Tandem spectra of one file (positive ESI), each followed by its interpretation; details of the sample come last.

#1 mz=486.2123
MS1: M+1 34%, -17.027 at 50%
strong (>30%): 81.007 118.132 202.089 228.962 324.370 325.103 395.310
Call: Best ion formula, uncertain: C26H32NO8+. Another ion of the same compound would help confirm this. Much of the strong signal is not assigned to this ion. RT 3.2 min. Energy setting: 23.

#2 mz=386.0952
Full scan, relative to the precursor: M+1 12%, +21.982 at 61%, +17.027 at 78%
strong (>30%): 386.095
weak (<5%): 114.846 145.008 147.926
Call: Best ion formula, uncertain: C20H17O8+. The selected precursor is its M+1 isotope peak. RT 3.3 min. Energy setting: 23.

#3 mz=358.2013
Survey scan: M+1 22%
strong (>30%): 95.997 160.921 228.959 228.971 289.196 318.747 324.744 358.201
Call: Best ion formula, uncertain: C21H28NO4+. A better scan would help confirm this. Much of the strong signal is not assigned to this ion. RT 3.3 min. Energy setting: 23.

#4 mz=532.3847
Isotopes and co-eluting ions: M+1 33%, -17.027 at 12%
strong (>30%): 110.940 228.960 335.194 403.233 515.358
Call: Ion formula C28H54NO8+; adduct and structure open. Class: Benzene and substituted derivatives. A better scan would help confirm this. Confidence 0.97. RT 3.3 min. Energy setting: 23.
Peaks:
- 403.233: C20H35O8+
- 515.358: C28H51O8+

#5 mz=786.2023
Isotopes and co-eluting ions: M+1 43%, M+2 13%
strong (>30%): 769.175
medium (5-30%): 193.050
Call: Likely O=C1OCCOC(=O)c2ccc(cc2)C(=O)OCCOC(=O)c2ccc(cc2)C(=O)OCCOC(=O)c2ccc(cc2)C(=O)OCCOC(=O)c2ccc1cc2 (C40H32O16, [M+NH4]+). Confidence 0.72. RT 3.3 min. Energy setting: 23.
Peaks:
- 193.050: C10H9O4+
- 769.175: C40H33O16+
Candidates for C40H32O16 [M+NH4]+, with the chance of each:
- O=C1OCCOC(=O)c2ccc(cc2)C(=O)OCCOC(=O)c2ccc(cc2)C(=O)OCCOC(=O)c2ccc(cc2)C(=O)OCCOC(=O)c2ccc1cc2 (0.72)
- other (0.28)

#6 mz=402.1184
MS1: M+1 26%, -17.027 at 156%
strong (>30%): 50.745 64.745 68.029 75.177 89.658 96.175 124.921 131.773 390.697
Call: Best ion formula, uncertain: C20H20NO8+. Another ion of the same compound would help confirm this. Much of the strong signal is not assigned to this ion. RT 3.3 min. Energy setting: 23.

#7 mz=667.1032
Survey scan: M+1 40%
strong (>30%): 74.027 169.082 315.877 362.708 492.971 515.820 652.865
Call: Reads as inorganic or metal-containing ion. Confidence 0.65. RT 3.3 min. Energy setting: 23.

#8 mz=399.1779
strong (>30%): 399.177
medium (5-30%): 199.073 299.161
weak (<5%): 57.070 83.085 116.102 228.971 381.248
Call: Best ion formula, uncertain: C21H28NaO6+. A better scan would help confirm this. Confidence 0.84. The spectrum may be mixed. RT 3.3 min. Energy setting: 23.
Peaks:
- 57.070: C4H9+
- 83.085: C6H11+
- 199.073: C11H12NaO2+
- 299.161: C17H24NaO3+
- 399.177: C21H28NaO6+ precursor

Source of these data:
Source: Homo sapiens
Acquired on: Thermo Orbitrap Exploris 240
Study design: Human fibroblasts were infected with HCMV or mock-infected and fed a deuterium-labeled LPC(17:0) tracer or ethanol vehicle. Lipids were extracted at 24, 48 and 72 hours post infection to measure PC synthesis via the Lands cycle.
Material: cultured fibroblast cells
Time: 72 hours post infection
Strain: HFF-hTERT fibroblasts
Treatment: HCMV infection (TB40/E-GFP)
Study: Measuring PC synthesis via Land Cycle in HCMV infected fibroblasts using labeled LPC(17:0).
